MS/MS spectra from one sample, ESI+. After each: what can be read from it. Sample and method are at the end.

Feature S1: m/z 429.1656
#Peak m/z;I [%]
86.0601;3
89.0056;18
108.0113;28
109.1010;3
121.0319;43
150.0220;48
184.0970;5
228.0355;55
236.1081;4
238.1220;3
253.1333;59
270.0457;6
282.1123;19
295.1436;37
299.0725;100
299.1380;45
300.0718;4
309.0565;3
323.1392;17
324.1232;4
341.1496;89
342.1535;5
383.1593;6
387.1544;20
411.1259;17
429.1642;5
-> Neutral losses: C2H2O to 387.1544, C6H8O6 to 253.1333. Main product ions: 341.1496 C19H21N2O4+, 299.1380 C17H19N2O3+, 295.1436 C18H19N2O2+, 253.1333 C16H17N2O+. Best ion formula, uncertain: C22H25N2O7+. Confidence 0.59. Retention time: 2.1 min.

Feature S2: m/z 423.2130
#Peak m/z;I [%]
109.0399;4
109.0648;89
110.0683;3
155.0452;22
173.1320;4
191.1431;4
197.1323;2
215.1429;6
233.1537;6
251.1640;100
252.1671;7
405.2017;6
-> Candidate ion formulas, none certain: C21H31N2O7+, score 0.65. If right, neutral C21H30N2O7, [M+H]+. Assuming C21H31N2O7+: assigned ions: 405.2017 C21H29N2O6+, 251.1640 C15H23O3+, 233.1537 C15H21O2+, 215.1429 C15H19O+, 155.0452 C6H7N2O3+, 109.0648 C7H9O+. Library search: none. Retention time: 2.4 min.

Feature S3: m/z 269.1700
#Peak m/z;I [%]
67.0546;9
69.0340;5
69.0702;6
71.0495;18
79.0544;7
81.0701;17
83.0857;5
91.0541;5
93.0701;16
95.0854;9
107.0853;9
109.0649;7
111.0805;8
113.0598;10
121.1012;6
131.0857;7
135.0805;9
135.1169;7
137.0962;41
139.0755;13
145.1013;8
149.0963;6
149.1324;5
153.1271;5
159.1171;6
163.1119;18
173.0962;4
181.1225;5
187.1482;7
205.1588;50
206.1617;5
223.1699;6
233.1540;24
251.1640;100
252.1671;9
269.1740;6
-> By mass alone: 135.1169 C10H15+, 107.0853 C8H11+, 95.0854 C7H11+, 93.0701 C7H9+, 81.0701 C6H9+, 79.0544 C6H7+, 71.0495 C4H7O+, 67.0546 C5H7+. No formula scored well. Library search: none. Retention time: 2.6 min.

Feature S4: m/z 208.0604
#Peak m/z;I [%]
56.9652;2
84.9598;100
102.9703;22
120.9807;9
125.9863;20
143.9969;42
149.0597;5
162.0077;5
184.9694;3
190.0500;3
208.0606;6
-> Probably not a sample metabolite as such: calcium adduct ion, CaC4H14N3O4+. Confidence 0.63. Retention time: 1.8 min.

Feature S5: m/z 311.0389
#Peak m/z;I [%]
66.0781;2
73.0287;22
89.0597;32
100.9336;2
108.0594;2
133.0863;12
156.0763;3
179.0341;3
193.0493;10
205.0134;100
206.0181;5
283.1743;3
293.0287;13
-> Neutral losses: H2O to 293.0287. Likely formula C13H10O9 ([M+H]+, ion C13H11O9+). This scan alone may not settle the call. Confidence 0.81. Retention time: 1.5 min.

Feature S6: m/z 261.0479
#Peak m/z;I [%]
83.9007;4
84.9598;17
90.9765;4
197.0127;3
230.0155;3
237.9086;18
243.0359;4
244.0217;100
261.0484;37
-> Neutral losses: NH3 to 244.0217. Candidate ion formulas, none certain: C16H9N2S+, score 0.24; C13H7F2N2O2+, score 0.23; C8H13N4O2S2+, score 0.17. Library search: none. Retention time: 1.9 min.

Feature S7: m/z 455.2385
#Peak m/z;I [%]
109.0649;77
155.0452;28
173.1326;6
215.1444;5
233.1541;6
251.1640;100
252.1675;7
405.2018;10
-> By mass alone: 173.1326 C13H17+. Candidate ion formulas, none certain: C22H35N2O8+, score 0.22. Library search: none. Retention time: 2.4 min.

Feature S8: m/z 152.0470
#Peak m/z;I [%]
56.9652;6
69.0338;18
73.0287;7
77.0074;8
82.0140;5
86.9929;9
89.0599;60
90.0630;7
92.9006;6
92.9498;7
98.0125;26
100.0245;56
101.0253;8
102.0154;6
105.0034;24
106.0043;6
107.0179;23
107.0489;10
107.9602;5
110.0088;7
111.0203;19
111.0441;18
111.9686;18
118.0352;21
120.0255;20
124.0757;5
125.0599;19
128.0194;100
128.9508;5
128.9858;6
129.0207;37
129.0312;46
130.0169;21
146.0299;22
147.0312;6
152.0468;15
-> By mass alone: 89.0599 C4H9O2+, 73.0287 C3H5O2+. Often a marker: 89.0599 (polyethylene glycol unit); isomers are possible. No formula scored well. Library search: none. Retention time: 1.2 min.

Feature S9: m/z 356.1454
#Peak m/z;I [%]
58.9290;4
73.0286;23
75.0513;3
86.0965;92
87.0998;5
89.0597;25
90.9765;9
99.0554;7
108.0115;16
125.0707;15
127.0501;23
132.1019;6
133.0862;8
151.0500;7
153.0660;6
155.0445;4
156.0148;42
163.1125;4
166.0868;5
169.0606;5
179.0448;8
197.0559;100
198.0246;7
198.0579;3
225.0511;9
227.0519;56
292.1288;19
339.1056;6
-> Neutral losses: CH2O2 + H2O to 292.1288. Main product ions: 197.0559 C8H9N2O4+, 156.0148 C2H6NO7+, 86.0965 C5H12N+. Best ion formula, uncertain: C15H22N3O7+. Confidence 0.77. Retention time: 1.7 min.

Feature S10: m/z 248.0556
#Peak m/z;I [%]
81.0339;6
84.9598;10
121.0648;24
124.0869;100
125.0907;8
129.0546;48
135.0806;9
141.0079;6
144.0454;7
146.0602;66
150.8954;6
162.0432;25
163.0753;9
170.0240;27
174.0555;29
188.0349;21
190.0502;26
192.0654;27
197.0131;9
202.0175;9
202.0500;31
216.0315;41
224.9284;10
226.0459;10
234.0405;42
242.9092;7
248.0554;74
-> Neutral losses: CH2O2 to 202.0500, C2H4O2 to 188.0349, C2H2O3 to 174.0555. Peaks explained: 234.0405 C11H8NO5+, 202.0500 C11H8NO3+, 174.0555 C10H8NO2+, 146.0602 C9H8NO+. Likely formula C12H9NO5 ([M+H]+, ion C12H10NO5+). Confidence 0.97. Retention time: 2.3 min.

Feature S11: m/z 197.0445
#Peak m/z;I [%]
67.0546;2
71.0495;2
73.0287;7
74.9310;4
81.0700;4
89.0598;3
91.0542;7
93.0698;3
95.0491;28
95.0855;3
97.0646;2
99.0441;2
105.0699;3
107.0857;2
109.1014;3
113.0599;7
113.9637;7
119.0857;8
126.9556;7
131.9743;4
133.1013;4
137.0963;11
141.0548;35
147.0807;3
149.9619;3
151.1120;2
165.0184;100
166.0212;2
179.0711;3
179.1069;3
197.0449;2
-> Neutral losses: CH4O to 165.0184. Assigned ions: 165.0184 C8H5O4+, 141.0548 C7H9O3+, 95.0491 C6H7O+. Likely formula C9H8O5 ([M+H]+, ion C9H9O5+). Confidence 0.80. Retention time: 1.7 min.
Possible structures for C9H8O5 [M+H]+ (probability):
15% methyl 7-hydroxy-1,3-benzodioxole-5-carboxylate, COC(=O)c1cc(O)c2c(c1)OCO2
5% methyl 2-methoxy-3,6-dioxocyclohexa-1,4-diene-1-carboxylate, COC(=O)C1=C(OC)C(=O)C=CC1=O
80% something else

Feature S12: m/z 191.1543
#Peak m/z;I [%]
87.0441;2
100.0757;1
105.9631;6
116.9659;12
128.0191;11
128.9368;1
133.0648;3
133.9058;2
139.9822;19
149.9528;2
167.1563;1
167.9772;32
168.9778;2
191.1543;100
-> Best ion formula, uncertain: C12H19N2+. Another ion of the same compound would help confirm this. Retention time: 1.7 min.

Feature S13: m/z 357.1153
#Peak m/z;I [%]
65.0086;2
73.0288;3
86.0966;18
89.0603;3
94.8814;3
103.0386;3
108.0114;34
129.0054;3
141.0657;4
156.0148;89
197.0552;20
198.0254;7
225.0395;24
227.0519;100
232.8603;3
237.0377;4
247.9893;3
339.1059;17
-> Neutral losses: H2O to 339.1059. By mass alone: 86.0966 C5H12N+. Often a marker: 86.0966 (leucine or isoleucine immonium); isomers are possible. Candidate ion formulas, none certain: C10H22N4O8P+, score 0.09. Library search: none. Retention time: 1.7 min.

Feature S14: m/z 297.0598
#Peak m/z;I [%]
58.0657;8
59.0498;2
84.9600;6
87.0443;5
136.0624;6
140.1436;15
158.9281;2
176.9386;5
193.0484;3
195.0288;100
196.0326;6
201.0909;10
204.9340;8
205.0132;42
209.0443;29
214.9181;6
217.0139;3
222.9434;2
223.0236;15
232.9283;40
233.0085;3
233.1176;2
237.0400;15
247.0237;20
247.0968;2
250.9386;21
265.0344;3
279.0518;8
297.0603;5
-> Neutral losses: C2H4O2 to 237.0400. Assigned ions: 247.0237 C12H7O6+, 209.0443 C10H9O5+, 195.0288 C9H7O5+. Likely formula C13H12O8 ([M+H]+, ion C13H13O8+). Confidence 0.71. Retention time: 2.1 min.
Possible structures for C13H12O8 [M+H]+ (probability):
21% CC(=O)Oc1cc(C(=O)O)cc(OC(C)=O)c1OC(C)=O
79% something else

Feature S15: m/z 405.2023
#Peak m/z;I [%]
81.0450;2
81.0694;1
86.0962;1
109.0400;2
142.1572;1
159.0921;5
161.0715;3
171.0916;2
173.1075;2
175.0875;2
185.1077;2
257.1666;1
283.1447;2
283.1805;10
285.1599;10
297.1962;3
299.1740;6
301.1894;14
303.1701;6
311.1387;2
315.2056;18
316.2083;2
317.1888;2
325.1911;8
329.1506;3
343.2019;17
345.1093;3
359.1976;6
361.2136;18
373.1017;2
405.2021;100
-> Neutral losses: CO2 to 361.2136, CH2O2 to 359.1976. Best ion formula, uncertain: C21H29N2O6+. Confidence 0.58. Retention time: 2.3 min.

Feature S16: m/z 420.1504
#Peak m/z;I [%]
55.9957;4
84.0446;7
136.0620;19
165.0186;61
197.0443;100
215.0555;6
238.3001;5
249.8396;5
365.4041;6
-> Likely formula C17H22O11 ([M+NH4]+, ion C17H26NO11+). This scan alone may not settle the call. Confidence 0.76. Retention time: 1.6 min.

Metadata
Source given for the study: environmental samples
Acquired on: Q Exactive
Study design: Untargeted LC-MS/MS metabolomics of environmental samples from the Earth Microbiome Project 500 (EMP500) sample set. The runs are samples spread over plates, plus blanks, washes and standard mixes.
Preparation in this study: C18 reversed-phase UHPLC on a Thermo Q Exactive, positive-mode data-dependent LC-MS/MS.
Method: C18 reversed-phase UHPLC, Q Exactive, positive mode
Data set: EMP 500 Metabolomics
Tags: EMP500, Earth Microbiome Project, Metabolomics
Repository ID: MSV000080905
